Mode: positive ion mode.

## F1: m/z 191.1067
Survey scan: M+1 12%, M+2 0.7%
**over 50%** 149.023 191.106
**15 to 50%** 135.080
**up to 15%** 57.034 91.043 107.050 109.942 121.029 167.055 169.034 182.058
Ion formula C12H15O2+; adduct and structure open. This ion alone may not settle the call. Some main peaks are unassigned, so the spectrum may be mixed. Retention time: 4.7 min.

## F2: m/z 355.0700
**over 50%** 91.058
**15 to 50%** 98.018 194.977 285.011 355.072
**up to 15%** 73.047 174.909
Reads as siloxane background ion. Retention time: 4.7 min.

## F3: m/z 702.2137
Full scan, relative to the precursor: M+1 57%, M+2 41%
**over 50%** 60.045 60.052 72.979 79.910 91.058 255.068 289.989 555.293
Reads as siloxane background ion. A better scan would help confirm this. Retention time: 4.7 min.

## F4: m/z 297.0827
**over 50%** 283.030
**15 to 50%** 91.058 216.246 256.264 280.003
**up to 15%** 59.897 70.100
Reads as metal adduct ion. A better scan would help confirm this. Retention time: 4.8 min.

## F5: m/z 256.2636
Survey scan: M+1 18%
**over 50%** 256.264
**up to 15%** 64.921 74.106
Ion formula probably C16H34NO+. A better scan would help confirm this. Retention time: 4.8 min.

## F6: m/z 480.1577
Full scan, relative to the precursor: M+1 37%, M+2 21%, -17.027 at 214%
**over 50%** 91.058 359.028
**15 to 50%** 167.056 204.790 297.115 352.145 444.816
Reads as siloxane background ion. Retention time: 4.8 min.

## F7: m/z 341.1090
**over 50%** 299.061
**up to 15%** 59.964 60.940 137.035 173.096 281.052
Reads as siloxane background ion. Retention time: 4.8 min.

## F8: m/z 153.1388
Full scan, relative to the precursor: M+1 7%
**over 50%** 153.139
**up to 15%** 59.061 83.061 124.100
Ion formula probably C9H17N2+. Retention time: 4.8 min.
Annotated peaks: 59.061 C2H7N2+ loss of C7H10; 83.061 C4H7N2+ loss of C5H10; 153.139 C9H17N2+ (precursor)

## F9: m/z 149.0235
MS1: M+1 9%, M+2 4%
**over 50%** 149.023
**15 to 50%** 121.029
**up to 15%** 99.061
Ion formula C8H5O3+; adduct and structure open. A better scan would help confirm this. Retention time: 4.8 min.
Annotated peaks: 121.029 C7H5O2+ loss of CO; 149.023 C8H5O3+ (precursor)

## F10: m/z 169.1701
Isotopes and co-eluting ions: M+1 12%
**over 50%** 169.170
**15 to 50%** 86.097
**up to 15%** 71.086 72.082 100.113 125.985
Likely formula C10H20N2 ([M+H]+, ion C10H21N2+). Retention time: 4.8 min.
Annotated peaks: 71.086 C5H11+ loss of C5H10N2; 72.082 C4H10N+ loss of C6H11N; 86.097 C5H12N+ loss of C5H9N; 100.113 C6H14N+ loss of C4H7N; 169.170 C10H21N2+ (precursor)
Possible structures for C10H20N2 [M+H]+ (probability): 4-Piperidinopiperidine, C1CCN(C2CCNCC2)CC1: 0.34; 2-(diethylaminomethyl)-3-methylbutanenitrile, CCN(CC)CC(C#N)C(C)C: 0.03; something else: 0.63

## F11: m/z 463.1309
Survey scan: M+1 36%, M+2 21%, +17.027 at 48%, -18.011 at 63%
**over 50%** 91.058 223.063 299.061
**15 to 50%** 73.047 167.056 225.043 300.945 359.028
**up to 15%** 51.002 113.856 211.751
Ion formula probably C23H22F3N2O3S+. Retention time: 4.8 min.
Annotated peaks: 91.058 C4H11S+; 299.061 C16H13NO3S+•

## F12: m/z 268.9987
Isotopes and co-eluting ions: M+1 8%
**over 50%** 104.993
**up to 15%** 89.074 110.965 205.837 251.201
Reads as salt cluster ion (C6H9O6Na4+). A better scan would help confirm this. Retention time: 4.8 min.

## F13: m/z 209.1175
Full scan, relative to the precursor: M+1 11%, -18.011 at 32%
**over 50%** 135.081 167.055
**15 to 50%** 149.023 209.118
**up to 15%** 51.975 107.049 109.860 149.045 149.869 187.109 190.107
Ion formula C12H17O3+; adduct and structure open. Possibly formed in the source. Retention time: 4.8 min.

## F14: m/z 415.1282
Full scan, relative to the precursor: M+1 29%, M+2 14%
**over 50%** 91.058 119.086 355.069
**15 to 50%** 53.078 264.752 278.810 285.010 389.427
Reads as siloxane background ion. Retention time: 4.8 min.

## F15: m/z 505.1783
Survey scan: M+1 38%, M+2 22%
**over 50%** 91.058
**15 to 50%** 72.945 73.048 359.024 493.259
Reads as siloxane background ion. A better scan would help confirm this. Retention time: 4.8 min.

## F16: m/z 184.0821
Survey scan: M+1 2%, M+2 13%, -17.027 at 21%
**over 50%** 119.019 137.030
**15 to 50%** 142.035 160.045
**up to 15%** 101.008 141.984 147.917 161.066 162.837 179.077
Reads as magnesium adduct ion (MgC7H14NO3+). Retention time: 4.8 min.

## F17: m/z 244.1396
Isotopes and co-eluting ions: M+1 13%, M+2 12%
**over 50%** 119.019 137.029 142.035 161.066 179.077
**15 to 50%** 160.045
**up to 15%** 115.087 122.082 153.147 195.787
Unassigned. Retention time: 4.9 min.

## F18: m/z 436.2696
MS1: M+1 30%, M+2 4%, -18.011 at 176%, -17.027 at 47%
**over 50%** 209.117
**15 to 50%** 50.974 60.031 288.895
Ion formula probably C24H38NO6+. Retention time: 4.9 min.
Annotated peaks: 209.117 C12H17O3+

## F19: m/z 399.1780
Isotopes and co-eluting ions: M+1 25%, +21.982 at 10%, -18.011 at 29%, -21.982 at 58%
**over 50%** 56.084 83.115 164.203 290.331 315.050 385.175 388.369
Ion formula C21H28NaO6+; adduct and structure open. This ion alone may not settle the call. Some main peaks are unassigned, so the spectrum may be mixed. Retention time: 4.9 min.

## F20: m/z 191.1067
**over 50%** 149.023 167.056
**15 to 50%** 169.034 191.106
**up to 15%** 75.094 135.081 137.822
Ion formula C12H15O2+; adduct and structure open. This ion alone may not settle the call. Some main peaks are unassigned, so the spectrum may be mixed. The spectrum may be mixed. Retention time: 4.9 min.

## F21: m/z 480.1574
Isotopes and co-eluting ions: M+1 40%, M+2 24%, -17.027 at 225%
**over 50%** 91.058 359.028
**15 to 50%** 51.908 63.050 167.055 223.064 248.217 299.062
Reads as siloxane background ion. Retention time: 4.9 min.

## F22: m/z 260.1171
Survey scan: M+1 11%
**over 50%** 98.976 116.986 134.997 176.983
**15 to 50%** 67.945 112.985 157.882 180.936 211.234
Reads as calcium adduct ion (CaC10H22NO4+). Retention time: 4.9 min.

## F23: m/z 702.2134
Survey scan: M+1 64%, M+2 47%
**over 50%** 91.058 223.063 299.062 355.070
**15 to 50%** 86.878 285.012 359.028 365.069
Reads as siloxane background ion. Retention time: 4.9 min.

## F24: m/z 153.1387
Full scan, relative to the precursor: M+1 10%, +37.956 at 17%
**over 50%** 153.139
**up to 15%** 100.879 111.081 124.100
Ion formula C9H17N2+; adduct and structure open. Retention time: 4.9 min.

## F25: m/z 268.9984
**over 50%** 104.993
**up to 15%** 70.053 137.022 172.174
Reads as salt cluster ion (C6H9O6Na4+). A better scan would help confirm this. The spectrum may be mixed. Retention time: 4.9 min.

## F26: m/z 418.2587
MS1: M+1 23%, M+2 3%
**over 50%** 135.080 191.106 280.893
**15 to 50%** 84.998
Ion formula C24H36NO5+; adduct and structure open. A better scan would help confirm this. Retention time: 4.9 min.

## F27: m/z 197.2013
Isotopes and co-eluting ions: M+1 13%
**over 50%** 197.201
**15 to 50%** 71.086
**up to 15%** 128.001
Ion formula C12H25N2+; adduct and structure open. A better scan would help confirm this. Retention time: 4.9 min.
Annotated peaks: 71.086 C5H11+; 197.201 C12H25N2+ (precursor)

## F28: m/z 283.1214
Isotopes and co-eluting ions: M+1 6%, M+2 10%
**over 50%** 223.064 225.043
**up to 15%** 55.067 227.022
Reads as siloxane background ion. Retention time: 5.0 min.

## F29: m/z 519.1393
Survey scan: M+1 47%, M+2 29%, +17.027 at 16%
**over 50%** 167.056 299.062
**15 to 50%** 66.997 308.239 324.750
Reads as siloxane background ion. A better scan would help confirm this. Retention time: 5.0 min.

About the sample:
Organism: Homo sapiens
MS platform: Thermo Scientific Q Exactive Orbitrap
Time: run-in start (before transplantation)
Material: cerebrospinal fluid
Treatment: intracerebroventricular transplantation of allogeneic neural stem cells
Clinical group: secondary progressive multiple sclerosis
Method: lipidomics positive mode
Sample metadata: time group: START
Study: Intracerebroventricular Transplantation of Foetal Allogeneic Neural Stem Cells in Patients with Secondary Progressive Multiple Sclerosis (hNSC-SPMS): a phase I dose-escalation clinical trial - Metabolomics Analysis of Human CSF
